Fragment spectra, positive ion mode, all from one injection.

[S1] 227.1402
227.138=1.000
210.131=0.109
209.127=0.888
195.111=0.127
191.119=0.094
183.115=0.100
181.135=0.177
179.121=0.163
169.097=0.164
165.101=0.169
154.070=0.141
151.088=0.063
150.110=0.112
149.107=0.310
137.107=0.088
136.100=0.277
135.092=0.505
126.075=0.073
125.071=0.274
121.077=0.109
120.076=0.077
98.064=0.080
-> Mass differences fit 2 H2O to 191.119, CH2O2 to 181.135. By mass alone: 149.107 C9H13N2+, 137.107 C8H13N2+. It comes off at 30 s.

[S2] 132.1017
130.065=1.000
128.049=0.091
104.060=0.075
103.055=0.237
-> Ion formula probably C6H14NO2+. Much of the strong signal is not assigned to this ion. It comes off at 55 s.

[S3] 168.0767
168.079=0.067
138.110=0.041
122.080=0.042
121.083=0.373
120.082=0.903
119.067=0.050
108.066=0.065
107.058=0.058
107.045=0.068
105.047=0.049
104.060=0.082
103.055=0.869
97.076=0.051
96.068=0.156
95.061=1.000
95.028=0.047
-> [M+H]+ of C7H9N3O2; best candidate, uncertain: Spinacine, O=C(O)C1Cc2[nH]cnc2CN1. Much of the strong signal is not assigned to this ion. It comes off at 83 s.

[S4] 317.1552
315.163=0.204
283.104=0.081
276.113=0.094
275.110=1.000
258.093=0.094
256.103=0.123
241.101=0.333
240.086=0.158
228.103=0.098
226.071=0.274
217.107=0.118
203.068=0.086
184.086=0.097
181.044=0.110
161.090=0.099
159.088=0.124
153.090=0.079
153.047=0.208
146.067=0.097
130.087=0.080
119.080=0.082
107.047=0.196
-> Mass differences fit C3H6 to 275.110. By mass alone: 130.087 C6H12NO2+. It comes off at 201 s.

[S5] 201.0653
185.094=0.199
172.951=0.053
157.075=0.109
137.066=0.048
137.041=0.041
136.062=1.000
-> Candidate ion formulas, none certain: C11H9N2O2+ (31% of fragment height). Mass differences fit CO2 to 157.075. By mass alone: 157.075 C10H9N2+. It comes off at 209 s.

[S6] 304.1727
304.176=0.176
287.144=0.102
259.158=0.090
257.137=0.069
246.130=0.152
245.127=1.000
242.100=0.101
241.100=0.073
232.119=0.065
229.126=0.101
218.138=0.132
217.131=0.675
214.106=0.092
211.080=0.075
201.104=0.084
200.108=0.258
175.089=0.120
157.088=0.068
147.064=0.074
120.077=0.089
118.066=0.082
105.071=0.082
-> Candidate ion formulas, none certain: C14H26NO6+ (56% of fragment height). By mass alone: 118.066 C8H8N+. It comes off at 221 s.

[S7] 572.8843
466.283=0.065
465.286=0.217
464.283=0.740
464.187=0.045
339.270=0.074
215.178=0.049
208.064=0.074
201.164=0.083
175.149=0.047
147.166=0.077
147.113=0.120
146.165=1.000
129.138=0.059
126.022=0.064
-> By mass alone: 146.165 C7H20N3+, 129.138 C7H17N2+. It comes off at 243 s.

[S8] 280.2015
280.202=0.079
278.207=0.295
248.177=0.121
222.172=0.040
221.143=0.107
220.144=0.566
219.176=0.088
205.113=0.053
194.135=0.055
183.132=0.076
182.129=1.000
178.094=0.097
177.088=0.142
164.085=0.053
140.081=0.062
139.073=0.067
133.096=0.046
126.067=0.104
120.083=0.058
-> Candidate ion formulas, none certain: C15H26N3O2+ (55% of fragment height). Mass differences fit CH4O to 248.177. It comes off at 262 s.

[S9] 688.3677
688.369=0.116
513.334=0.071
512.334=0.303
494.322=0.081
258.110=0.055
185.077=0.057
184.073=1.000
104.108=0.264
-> Mass differences fit C6H8O6 to 512.334. By mass alone: 104.108 C5H14NO+. Often a marker: 104.108 (choline); isomers are possible. It comes off at 275 s.

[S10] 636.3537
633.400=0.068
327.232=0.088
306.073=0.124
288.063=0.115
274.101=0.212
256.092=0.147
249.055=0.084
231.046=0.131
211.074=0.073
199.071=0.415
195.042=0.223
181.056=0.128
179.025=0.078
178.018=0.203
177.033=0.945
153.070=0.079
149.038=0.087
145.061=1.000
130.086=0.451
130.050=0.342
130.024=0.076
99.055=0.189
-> By mass alone: 130.050 C5H8NO3+, 99.055 C4H7N2O+. It comes off at 284 s.

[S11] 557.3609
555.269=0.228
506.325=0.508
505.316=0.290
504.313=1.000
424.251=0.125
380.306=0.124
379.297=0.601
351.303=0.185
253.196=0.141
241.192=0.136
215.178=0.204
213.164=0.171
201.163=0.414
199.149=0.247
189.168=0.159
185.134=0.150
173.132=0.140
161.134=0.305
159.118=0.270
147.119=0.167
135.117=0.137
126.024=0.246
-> By mass alone: 173.132 C13H17+, 159.118 C12H15+, 135.117 C10H15+. It comes off at 310 s.

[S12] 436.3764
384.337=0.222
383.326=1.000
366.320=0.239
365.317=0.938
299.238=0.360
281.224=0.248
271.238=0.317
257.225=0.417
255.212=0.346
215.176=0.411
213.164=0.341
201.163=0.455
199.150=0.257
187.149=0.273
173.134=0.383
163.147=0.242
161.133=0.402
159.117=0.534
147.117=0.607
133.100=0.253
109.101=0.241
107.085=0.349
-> The ion is C27H50NO3+. It comes off at 314 s.

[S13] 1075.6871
564.333=0.078
561.277=0.067
542.349=0.081
525.341=0.058
524.339=0.260
508.328=0.086
507.331=0.340
506.328=1.000
504.315=0.061
441.334=0.101
436.377=0.131 <C27H50NO3+>
383.329=0.110
-> Tentatively the lipid LPC 18:1;O or its isomer PC O-18:1;O (C26H52NO8P, [2M+H]+). This ion alone may not settle the call. Confidence 0.51. It comes off at 320 s.

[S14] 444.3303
427.343=0.084
315.182=0.361
277.216=0.386
234.196=0.119 <C16H26O+•>
233.189=0.995 <C16H25O+>
227.177=0.106
215.173=0.096
209.114=0.277
199.145=0.082
184.072=0.105 <C9H12O4+•>
165.090=0.582 <C10H13O2+>
159.118=0.164 <C12H15+>
149.137=0.087
149.026=0.079
147.116=0.087 <C11H15+>
147.083=0.234
147.062=0.086
135.081=0.107 <C9H11O+>
133.087=0.257
122.068=0.133
121.065=1.000 <C8H9O+>
119.052=0.089
-> Ion formula probably C24H46NO6+. Confidence 0.57. It comes off at 378 s.

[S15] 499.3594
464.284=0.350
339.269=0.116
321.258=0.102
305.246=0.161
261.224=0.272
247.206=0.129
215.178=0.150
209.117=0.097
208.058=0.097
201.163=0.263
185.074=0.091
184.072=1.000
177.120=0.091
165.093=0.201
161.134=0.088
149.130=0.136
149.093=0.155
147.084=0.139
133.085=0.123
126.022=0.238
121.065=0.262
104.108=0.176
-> By mass alone: 121.065 C8H9O+, 104.108 C5H14NO+. Often a marker: 104.108 (choline); isomers are possible. It comes off at 408 s.

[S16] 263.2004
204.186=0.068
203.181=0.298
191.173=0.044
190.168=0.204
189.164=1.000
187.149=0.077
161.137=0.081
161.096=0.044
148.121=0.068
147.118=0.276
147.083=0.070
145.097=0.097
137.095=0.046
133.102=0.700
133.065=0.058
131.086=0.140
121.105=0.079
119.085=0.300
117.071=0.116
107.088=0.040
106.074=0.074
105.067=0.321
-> The ion is C17H27O2+. It comes off at 415 s.

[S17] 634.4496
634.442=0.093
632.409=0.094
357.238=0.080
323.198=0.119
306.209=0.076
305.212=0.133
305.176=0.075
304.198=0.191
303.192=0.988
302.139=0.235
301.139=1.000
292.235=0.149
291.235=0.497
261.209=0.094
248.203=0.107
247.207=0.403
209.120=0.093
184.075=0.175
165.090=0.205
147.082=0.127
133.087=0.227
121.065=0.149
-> Ion formula probably C33H64NO10+. It comes off at 421 s.

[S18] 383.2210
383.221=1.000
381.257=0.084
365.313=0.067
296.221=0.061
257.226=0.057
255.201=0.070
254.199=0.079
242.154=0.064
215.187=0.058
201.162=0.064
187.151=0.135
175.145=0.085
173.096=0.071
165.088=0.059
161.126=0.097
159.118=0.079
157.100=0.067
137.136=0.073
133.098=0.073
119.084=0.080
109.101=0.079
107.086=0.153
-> Ion formula probably C24H31O4+. It comes off at 422 s.

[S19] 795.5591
795.559=1.000 <precursor>
792.992=0.006
727.473=0.009
727.388=0.007
652.505=0.006 <C38H71NO5P+>
613.455=0.005
611.467=0.005
544.261=0.008
461.309=0.006
460.346=0.006
313.290=0.005 <C23H37+>
226.947=0.013
185.078=0.005
184.072=0.107 <C5H15NO4P+>
146.985=0.008 <C4H4O4P+>
131.088=0.006
-> Ion formula probably C44H80N2O8P+. Confidence 0.56. It comes off at 496 s.

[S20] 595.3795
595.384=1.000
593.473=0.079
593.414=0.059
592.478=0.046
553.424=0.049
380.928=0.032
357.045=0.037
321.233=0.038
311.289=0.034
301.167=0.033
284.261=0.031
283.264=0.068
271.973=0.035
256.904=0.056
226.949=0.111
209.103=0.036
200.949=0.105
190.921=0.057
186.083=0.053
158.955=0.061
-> Likely siloxane background ion. A better scan would help confirm this. Confidence 0.93. It comes off at 582 s.

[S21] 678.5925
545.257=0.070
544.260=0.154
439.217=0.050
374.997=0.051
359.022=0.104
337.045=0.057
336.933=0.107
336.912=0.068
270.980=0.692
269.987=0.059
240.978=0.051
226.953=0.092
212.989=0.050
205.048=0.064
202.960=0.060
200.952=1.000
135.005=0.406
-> Likely inorganic or metal-containing ion. Confidence 0.80. It comes off at 631 s.

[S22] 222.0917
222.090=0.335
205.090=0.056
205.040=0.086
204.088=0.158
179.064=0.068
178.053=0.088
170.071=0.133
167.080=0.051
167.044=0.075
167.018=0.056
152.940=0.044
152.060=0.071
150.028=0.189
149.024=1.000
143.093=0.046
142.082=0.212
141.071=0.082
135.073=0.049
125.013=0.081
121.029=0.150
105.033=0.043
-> Ion formula probably C15H12NO+. A better scan would help confirm this. Much of the strong signal is not assigned to this ion. It comes off at 786 s.

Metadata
Source given for the study: animalia
Acquired on: maXis
Preparation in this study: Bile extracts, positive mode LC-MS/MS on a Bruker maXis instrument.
Sample metadata: material: bile; method: positive mode LC-MS/MS, maXis
Title: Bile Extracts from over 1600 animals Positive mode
